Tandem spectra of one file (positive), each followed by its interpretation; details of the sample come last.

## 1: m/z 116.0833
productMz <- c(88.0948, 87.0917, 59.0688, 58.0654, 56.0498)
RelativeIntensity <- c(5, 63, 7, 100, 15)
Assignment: Fragments with one fitting formula: 58.0654 C3H8N+, 56.0498 C3H6N+. tR 6.8 min.

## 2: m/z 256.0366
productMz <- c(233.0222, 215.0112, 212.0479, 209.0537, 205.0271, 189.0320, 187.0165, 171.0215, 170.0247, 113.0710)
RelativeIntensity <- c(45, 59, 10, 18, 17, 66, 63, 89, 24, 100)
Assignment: Mass differences fit CO2 to 212.0479. tR 6.8 min.

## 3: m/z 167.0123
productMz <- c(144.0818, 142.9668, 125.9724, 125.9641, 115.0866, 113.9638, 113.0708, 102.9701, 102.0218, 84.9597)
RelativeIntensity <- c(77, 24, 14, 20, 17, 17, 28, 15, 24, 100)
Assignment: Likely calcium adduct ion: CaC5H7N2O2+. (p = 0.60). tR 7.0 min.

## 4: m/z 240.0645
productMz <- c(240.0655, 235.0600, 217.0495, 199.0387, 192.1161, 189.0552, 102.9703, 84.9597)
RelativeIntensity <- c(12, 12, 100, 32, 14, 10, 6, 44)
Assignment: Likely calcium adduct ion: CaC8H14N3O3+. (p = 0.84). tR 7.0 min.

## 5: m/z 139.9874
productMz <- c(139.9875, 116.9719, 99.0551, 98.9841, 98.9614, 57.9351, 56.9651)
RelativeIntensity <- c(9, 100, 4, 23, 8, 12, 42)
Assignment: Reads as inorganic or metal-containing ion. (p = 0.80). tR 6.9 min.

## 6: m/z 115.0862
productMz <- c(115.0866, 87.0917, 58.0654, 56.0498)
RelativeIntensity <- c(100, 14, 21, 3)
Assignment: Mass differences fit CO to 87.0917. Fragment formulas: 87.0917 C4H11N2+, 58.0654 C3H8N+, 56.0498 C3H6N+. Ion C5H11N2O+, likely [M+H]+ of C5H10N2O; structure open. (p = 0.90). tR 6.8 min.
Chance of each structure for C5H10N2O [M+H]+: 1,3-Dimethyl-2-imidazolidinone, CN1CCN(C)C1=O, p=34%; 1-methylpiperazin-2-one, CN1CCNCC1=O, p=7%; not listed, p=59%

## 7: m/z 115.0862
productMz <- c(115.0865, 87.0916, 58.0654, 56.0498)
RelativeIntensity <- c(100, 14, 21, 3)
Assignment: Mass differences fit CO to 87.0916. Fragment formulas: 87.0916 C4H11N2+, 58.0654 C3H8N+. Ion C5H11N2O+, likely [M+H]+ of C5H10N2O; structure open. (p = 0.90). tR 7.0 min.
Chance of each structure for C5H10N2O [M+H]+: 1,3-Dimethyl-2-imidazolidinone, CN1CCN(C)C1=O, p=34%; 1-methylpiperazin-2-one, CN1CCNCC1=O, p=7%; not listed, p=59%

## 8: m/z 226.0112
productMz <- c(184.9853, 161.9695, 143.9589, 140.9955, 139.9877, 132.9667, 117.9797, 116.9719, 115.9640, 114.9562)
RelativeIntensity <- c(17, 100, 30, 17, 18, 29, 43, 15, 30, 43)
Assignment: Reads as inorganic or metal-containing ion. (p = 0.80). tR 7.0 min.

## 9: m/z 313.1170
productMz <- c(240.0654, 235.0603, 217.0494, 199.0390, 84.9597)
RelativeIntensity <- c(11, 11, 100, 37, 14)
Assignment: Candidate ion formulas, none certain: C17H17N2O4+ (score 0.88, explains 69%). If right, neutral C17H16N2O4, [M+H]+. If C17H17N2O4+: main product ions: 217.0494 C12H9O4+, 199.0390 C12H7O3+. tR 6.9 min.

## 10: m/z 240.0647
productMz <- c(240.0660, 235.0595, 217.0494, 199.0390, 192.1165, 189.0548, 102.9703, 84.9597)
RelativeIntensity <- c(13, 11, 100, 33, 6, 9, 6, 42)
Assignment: Likely calcium adduct ion: CaC8H14N3O3+. (p = 0.84). tR 6.8 min.

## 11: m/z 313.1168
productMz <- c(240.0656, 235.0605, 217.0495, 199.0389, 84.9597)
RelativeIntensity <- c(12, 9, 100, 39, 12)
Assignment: Candidate ion formulas, none certain: C17H17N2O4+ (score 0.86, explains 71%). If right, neutral C17H16N2O4, [M+H]+. tR 6.8 min.

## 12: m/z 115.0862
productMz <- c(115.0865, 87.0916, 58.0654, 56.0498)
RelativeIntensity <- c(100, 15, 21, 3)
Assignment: Mass differences fit CO to 87.0916. Main product ions: 87.0916 C4H11N2+, 58.0654 C3H8N+, 56.0498 C3H6N+. Ion C5H11N2O+, likely [M+H]+ of C5H10N2O; structure open. (p = 0.90). tR 6.7 min.
Chance of each structure for C5H10N2O [M+H]+: 1,3-Dimethyl-2-imidazolidinone, CN1CCN(C)C1=O, p=34%; 1-methylpiperazin-2-one, CN1CCNCC1=O, p=7%; not listed, p=59%

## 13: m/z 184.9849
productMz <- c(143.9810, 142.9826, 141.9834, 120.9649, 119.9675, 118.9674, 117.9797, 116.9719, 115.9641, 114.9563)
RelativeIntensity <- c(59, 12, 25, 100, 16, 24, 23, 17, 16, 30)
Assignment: Reads as inorganic or metal-containing ion. (p = 0.80). tR 6.8 min.

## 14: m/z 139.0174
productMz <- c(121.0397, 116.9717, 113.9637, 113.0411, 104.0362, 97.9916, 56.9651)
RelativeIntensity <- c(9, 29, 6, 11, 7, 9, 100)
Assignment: Likely calcium adduct ion: CaC4H7N2O+. (p = 0.92). tR 6.8 min.

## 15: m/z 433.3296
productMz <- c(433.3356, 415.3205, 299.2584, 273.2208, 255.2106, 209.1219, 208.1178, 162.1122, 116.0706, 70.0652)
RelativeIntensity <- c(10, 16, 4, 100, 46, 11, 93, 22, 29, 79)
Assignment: Mass differences fit H2O to 415.3205. Fragments with one fitting formula: 162.1122 C7H16NO3+, 116.0706 C5H10NO2+, 70.0652 C4H8N+. Possible markers: 70.0652 (proline immonium). tR 6.8 min.

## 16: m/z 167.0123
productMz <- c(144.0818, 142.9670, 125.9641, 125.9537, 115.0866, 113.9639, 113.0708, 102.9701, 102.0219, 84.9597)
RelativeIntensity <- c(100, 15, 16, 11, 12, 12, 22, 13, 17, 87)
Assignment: Likely calcium adduct ion: CaC5H7N2O2+. (p = 0.60). tR 6.9 min.

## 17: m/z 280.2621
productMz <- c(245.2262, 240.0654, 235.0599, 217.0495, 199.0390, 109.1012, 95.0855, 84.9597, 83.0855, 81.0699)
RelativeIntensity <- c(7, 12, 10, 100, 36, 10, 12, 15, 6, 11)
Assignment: Tentative composition C18H34NO+. Another ion of the same compound would help confirm this. Much of the strong signal is not assigned to this ion. tR 6.8 min.

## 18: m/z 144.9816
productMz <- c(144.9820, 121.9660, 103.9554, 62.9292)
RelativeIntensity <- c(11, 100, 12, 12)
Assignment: Reads as inorganic or metal-containing ion. (p = 0.80). tR 6.9 min.

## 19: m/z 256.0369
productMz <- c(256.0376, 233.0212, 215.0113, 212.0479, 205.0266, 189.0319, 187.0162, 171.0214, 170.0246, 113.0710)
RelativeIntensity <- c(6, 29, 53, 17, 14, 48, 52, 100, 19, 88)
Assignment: Mass differences fit CO2 to 212.0479. Fragments with one fitting formula: 113.0710 C5H9N2O+. tR 7.0 min.

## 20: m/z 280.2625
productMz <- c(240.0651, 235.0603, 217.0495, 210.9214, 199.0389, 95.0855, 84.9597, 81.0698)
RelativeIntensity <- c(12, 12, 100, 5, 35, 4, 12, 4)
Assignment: Tentative composition C18H34NO+. Another ion of the same compound would help confirm this. Much of the strong signal is not assigned to this ion. tR 6.9 min.

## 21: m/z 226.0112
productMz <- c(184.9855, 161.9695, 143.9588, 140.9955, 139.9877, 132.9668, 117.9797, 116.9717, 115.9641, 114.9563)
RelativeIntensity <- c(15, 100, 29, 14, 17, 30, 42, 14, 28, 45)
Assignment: Reads as inorganic or metal-containing ion. (p = 0.80). tR 6.9 min.

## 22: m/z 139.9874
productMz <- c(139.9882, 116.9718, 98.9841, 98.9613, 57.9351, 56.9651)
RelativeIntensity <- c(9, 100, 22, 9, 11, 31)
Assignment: Reads as inorganic or metal-containing ion. (p = 0.80). tR 7.0 min.

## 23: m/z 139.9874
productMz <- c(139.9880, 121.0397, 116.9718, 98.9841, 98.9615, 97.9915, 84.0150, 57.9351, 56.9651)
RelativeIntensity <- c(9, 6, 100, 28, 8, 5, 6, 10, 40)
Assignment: Reads as inorganic or metal-containing ion. (p = 0.80). tR 6.8 min.

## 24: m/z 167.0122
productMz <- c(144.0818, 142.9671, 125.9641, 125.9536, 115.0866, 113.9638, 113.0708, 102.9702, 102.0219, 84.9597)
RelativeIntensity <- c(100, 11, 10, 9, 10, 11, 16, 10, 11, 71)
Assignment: Likely calcium adduct ion: CaC5H7N2O2+. (p = 0.60). tR 6.8 min.

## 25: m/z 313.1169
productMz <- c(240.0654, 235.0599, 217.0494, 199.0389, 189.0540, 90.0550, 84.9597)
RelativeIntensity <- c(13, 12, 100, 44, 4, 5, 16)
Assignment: Candidate ion formulas, none certain: C17H17N2O4+ (score 0.90, explains 76%). If right, neutral C17H16N2O4, [M+H]+. If C17H17N2O4+: main product ions: 217.0494 C12H9O4+, 199.0389 C12H7O3+. tR 7.0 min.

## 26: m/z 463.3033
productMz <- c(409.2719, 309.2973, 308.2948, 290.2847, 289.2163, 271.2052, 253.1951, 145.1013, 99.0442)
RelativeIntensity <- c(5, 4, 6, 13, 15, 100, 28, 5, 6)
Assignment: Assigned ions: 271.2052 C19H27O+, 253.1951 C19H25+. Ion C27H43O6+, likely [M+H]+ of C27H42O6; structure open. (p = 0.84). tR 6.9 min.

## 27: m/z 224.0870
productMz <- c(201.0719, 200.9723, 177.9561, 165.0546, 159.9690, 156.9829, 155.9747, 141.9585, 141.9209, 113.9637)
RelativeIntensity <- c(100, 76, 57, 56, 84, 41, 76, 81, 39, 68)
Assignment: No annotation. tR 6.8 min.

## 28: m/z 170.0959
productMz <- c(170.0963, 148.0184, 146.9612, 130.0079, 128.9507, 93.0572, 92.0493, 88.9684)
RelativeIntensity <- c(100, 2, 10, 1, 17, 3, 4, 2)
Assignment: Mass differences fit C6H6 to 92.0493. Ion formula C12H12N+; adduct and structure open. tR 6.7 min.

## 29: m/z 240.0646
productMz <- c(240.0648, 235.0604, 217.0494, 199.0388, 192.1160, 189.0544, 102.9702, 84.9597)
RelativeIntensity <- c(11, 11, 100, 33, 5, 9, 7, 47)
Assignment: Likely calcium adduct ion: CaC8H14N3O3+. (p = 0.84). tR 6.9 min.

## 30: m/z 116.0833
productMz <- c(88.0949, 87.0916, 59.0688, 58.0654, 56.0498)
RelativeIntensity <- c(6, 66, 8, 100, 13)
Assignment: Fragments with one fitting formula: 58.0654 C3H8N+, 56.0498 C3H6N+. tR 6.9 min.

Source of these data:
Source: Equus quagga boehmi
Mass spectrometer: Q Exactive
Preparation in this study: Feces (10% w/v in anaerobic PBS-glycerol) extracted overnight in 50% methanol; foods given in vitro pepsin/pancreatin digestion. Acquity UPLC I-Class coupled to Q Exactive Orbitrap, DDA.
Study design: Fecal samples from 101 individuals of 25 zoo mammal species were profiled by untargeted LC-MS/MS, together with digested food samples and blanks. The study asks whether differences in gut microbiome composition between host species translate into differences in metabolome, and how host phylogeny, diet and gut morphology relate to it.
Method: LC-MS/MS, Q Exactive, DDA
Material: feces
Extract: 50% methanol
Project: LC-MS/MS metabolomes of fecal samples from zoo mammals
